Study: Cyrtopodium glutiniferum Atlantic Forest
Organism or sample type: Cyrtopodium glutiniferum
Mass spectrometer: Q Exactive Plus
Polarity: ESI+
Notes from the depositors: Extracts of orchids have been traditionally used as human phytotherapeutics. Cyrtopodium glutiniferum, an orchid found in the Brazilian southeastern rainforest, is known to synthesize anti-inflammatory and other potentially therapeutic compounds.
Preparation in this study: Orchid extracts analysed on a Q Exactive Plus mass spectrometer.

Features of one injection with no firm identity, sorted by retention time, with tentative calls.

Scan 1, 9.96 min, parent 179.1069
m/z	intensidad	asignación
69.0341	6.8	C4H5O+
79.0549	3.4	C6H7+
84.0452	4.7
85.0293	10.9	C4H5O2+ (loss of C7H10)
91.0550	19.7	C7H7+ (loss of C4H8O2)
93.0705	11.0	C7H9+ (loss of C4H6O2)
95.0496	2.9	C6H7O+ (loss of C5H8O)
95.0861	3.4	C7H11+ (loss of C4H4O2)
105.0707	18.7	C8H9+ (loss of C3H6O2)
107.0862	30.6	C8H11+ (loss of C3H4O2)
108.0447	2.9
109.1015	6.0	C8H13+ (loss of C3H2O2)
119.0491	6.5	C8H7O+ (loss of C3H8O)
119.0858	9.4	C9H11+ (loss of C2H4O2)
120.0450	3.4
121.0651	8.5	C8H9O+ (loss of C3H6O)
122.0968	2.7
132.0810	3.0
133.1017	56.9	C10H13+ (loss of CH2O2)
134.0600	6.1
134.0968	51.6
135.1172	6.8	C10H15+ (loss of CO2)
138.0551	2.7
144.0658	2.7
144.0810	2.9
147.0447	10.7
151.0753	3.5	C9H11O2+ (loss of C2H4)
151.1117	6.3	C10H15O+ (loss of CO)
152.0704	2.9
161.0594	3.2
161.0716	2.8
161.0967	21.0	C11H13O+ (loss of H2O)
162.0550	6.4
162.0764	8.8
162.0914	38.7
179.1068	100.0	precursor
Annotation: Ion C11H15O2+, likely [M+H]+ of C11H14O2; structure open.

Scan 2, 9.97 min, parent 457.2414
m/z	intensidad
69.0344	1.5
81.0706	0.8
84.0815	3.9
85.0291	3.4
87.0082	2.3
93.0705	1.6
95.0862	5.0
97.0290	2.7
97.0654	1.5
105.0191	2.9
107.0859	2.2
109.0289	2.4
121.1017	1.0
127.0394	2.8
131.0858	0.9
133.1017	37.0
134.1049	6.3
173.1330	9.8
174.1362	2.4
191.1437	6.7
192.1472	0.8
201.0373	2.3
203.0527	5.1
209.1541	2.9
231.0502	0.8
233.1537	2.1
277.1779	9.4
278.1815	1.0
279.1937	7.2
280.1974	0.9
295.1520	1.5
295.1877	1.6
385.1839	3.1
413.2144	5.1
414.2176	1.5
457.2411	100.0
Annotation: Neutral losses: C6H12O6 to 277.1779. By mass alone: 173.1330 C13H17+, 133.1017 C10H13+, 127.0394 C6H7O3+, 109.0289 C6H5O2+, 107.0859 C8H11+, 105.0191 C3H5O4+, 97.0290 C5H5O2+, 95.0862 C7H11+, 87.0082 C3H3O3+, 85.0291 C4H5O2+, 84.0815 C5H10N+. No formula scored well. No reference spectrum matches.

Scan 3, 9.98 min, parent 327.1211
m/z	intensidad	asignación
81.0705	3.6
89.0604	5.4	C4H9O2+
91.0549	3.2
93.0706	3.1
95.0863	5.8	C7H11+
98.9849	58.4	C2H4KO2+
107.0497	4.9	C7H7O+
107.0861	3.0
132.0425	25.1
137.0602	12.2	C8H9O2+
163.0759	4.2	C10H11O2+
174.9932	8.0
175.0512	3.4
190.0482	4.3
191.0558	100.0	C7H11O6+
192.0595	11.1
203.0458	3.2
204.0640	8.0
221.0564	3.3
251.0019	3.3
291.1975	4.8
Annotation: Tentative composition C14H24KO6+. Another ion of the same compound would help confirm this.
